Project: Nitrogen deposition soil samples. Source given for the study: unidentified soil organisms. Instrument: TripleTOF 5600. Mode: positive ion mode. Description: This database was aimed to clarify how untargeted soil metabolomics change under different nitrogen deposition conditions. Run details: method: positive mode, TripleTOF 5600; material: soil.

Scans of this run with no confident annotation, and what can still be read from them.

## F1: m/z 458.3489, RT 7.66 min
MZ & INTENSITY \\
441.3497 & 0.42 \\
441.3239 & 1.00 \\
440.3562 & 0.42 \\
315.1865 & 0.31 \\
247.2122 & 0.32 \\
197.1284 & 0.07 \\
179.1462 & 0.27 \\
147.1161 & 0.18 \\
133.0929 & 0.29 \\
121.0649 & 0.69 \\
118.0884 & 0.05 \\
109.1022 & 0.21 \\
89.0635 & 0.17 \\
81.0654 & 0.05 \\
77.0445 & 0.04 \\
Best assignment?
The ion is C25H48NO6+. A better scan would help confirm this.

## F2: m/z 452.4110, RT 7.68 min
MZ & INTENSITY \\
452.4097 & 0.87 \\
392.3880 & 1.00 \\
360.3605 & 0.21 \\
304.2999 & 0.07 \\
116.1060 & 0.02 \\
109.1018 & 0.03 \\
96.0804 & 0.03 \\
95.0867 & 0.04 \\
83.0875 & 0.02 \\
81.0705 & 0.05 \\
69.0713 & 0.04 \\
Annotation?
Fragments: 392.3880 C26H50NO+, 360.3605 C25H46N+, 304.2999 C21H38N+, 81.0705 C6H9+. Likely formula C28H53NO3 ([M+H]+, ion C28H54NO3+).

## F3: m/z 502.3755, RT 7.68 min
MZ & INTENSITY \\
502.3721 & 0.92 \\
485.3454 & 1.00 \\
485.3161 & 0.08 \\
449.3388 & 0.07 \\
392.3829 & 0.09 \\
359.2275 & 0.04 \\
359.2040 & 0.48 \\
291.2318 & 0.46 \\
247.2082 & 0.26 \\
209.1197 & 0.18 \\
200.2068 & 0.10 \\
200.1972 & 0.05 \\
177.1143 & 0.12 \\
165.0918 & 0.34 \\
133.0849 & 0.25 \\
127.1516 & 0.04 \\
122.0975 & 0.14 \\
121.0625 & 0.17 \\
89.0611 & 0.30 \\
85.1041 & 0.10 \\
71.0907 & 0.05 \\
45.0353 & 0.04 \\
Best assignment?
Likely formula C27H48O7 ([M+NH4]+, ion C27H52NO7+).
Ranked candidates for C27H48O7 [M+NH4]+: CCCCCCC(C)(C)c1ccc(OCCOCCOCCOCCOCCOCCO)cc1: 0.50; something else: 0.50

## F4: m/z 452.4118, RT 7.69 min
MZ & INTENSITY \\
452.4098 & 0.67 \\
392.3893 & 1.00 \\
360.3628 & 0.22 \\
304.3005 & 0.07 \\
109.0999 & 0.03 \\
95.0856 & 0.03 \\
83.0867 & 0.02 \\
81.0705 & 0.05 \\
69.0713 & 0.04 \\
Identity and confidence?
Fragment formulas: 392.3893 C26H50NO+, 360.3628 C25H46N+, 304.3005 C21H38N+. Likely formula C28H53NO3 ([M+H]+, ion C28H54NO3+).

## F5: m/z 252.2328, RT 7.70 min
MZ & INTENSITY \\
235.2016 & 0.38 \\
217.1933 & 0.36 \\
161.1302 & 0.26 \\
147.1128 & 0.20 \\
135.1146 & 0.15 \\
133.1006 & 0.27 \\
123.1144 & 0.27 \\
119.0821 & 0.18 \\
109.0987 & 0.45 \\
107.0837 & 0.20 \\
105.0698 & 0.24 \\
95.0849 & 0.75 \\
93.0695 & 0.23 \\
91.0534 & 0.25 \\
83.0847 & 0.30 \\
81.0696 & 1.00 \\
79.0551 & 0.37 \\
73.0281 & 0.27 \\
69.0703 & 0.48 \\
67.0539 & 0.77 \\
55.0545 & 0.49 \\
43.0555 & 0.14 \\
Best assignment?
Main product ions: 81.0696 C6H9+, 67.0539 C5H7+. Tentatively the lipid FA 16:2 amide (C16H29NO, [M+H]+).

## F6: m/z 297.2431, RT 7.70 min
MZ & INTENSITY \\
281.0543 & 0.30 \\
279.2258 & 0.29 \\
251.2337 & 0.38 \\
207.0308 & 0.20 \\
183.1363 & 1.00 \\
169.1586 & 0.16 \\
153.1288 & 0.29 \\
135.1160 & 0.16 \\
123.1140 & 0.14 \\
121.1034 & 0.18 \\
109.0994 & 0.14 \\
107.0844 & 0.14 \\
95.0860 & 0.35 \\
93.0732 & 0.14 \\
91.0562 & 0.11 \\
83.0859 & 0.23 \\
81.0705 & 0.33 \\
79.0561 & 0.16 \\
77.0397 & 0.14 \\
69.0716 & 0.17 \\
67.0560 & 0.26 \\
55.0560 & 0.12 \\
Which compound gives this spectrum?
The ion is C18H33O3+. A better scan would help confirm this.

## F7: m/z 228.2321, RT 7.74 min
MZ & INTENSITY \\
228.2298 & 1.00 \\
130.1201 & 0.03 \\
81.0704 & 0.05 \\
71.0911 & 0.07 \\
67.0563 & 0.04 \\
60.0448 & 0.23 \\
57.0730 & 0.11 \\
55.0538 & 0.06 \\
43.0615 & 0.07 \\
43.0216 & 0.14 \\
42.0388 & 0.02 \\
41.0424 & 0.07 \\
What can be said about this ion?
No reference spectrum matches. No formula scored well. By mass alone: 60.0448 C2H6NO+, 55.0538 C4H7+.

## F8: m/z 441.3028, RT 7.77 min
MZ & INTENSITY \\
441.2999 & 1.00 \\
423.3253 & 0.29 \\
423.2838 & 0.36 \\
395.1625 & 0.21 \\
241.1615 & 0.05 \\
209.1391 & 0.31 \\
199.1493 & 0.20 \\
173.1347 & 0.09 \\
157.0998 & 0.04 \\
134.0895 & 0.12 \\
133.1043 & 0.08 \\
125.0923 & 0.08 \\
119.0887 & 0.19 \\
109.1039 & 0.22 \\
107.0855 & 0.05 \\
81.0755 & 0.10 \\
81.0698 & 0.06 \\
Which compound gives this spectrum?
Tentative composition C28H41O4+. A better scan would help confirm this.

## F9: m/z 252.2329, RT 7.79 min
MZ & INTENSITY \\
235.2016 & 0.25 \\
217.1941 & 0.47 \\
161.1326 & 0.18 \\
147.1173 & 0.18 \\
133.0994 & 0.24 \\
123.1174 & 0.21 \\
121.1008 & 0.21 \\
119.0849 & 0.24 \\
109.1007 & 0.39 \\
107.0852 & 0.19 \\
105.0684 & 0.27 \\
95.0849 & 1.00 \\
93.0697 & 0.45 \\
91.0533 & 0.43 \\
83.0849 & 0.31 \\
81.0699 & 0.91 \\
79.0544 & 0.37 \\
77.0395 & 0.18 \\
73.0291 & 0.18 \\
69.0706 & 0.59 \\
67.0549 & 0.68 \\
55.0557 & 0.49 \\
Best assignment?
Main product ions: 95.0849 C7H11+, 81.0699 C6H9+, 69.0706 C5H9+, 67.0549 C5H7+. Tentatively the lipid FA 16:2 amide (C16H29NO, [M+H]+).

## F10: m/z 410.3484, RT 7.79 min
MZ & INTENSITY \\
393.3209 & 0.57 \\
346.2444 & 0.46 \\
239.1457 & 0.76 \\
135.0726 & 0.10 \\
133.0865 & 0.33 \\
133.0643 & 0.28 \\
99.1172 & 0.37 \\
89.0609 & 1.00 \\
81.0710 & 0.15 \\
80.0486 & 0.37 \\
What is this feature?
Main product ions: 393.3209 C21H45O6+, 133.0643 C9H9O+, 99.1172 C7H15+, 81.0710 C6H9+. Tentative composition C21H48NO6+. Class: Organooxygen compounds.

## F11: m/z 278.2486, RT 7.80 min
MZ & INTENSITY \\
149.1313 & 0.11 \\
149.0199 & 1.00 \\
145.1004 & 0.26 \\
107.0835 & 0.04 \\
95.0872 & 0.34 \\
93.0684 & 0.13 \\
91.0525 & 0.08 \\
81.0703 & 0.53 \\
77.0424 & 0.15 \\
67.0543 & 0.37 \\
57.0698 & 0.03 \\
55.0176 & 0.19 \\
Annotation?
The ion is C18H32NO+. A better scan would help confirm this. Much of the strong signal is not assigned to this ion.

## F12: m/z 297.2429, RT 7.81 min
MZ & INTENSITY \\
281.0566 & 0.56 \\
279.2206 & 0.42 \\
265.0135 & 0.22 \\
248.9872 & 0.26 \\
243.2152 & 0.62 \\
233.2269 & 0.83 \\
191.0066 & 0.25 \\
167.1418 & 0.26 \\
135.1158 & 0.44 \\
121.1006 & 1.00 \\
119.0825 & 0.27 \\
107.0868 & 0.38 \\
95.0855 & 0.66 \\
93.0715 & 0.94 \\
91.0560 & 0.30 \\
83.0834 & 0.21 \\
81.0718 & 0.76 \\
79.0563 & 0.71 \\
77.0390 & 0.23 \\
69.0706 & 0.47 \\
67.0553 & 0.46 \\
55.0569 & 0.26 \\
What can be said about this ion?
Tentative composition C18H33O3+. A better scan would help confirm this. Much of the strong signal is not assigned to this ion.

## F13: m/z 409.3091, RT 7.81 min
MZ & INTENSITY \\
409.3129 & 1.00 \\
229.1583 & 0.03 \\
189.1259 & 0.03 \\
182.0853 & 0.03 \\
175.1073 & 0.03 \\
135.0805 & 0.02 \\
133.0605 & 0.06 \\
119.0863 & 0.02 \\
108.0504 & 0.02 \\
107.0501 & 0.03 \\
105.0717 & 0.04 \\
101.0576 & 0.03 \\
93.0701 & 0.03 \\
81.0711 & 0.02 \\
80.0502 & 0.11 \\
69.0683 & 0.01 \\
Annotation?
The ion is C28H41O2+. A better scan would help confirm this.

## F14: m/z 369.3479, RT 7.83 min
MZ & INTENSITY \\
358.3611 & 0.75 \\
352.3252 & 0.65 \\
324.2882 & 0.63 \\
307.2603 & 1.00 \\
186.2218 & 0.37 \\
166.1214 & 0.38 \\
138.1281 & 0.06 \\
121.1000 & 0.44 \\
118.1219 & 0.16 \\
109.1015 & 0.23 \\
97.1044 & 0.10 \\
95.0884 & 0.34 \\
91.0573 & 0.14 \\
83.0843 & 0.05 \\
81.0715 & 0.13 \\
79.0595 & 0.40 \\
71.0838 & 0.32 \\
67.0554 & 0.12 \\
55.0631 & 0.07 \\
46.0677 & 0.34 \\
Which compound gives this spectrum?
The ion is C22H45N2O2+. This ion alone may not settle the call. Much of the strong signal is not assigned to this ion.

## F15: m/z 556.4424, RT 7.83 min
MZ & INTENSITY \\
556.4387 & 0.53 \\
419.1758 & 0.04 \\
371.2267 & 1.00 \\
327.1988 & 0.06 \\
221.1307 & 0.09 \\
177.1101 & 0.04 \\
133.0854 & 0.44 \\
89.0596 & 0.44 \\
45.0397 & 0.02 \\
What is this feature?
Assigned ions: 371.2267 C16H35O9+, 133.0854 C6H13O3+, 89.0596 C4H9O2+. Likely Octaethylene glycol monododecyl ether, CCCCCCCCCCCCOCCOCCOCCOCCOCCOCCOCCOCCO or a close isomer (C28H58O9, [M+NH4]+). Class: Organooxygen compounds.
Ranked candidates for C28H58O9 [M+NH4]+: Octaethylene glycol monododecyl ether, CCCCCCCCCCCCOCCOCCOCCOCCOCCOCCOCCOCCO: 0.73; something else: 0.27
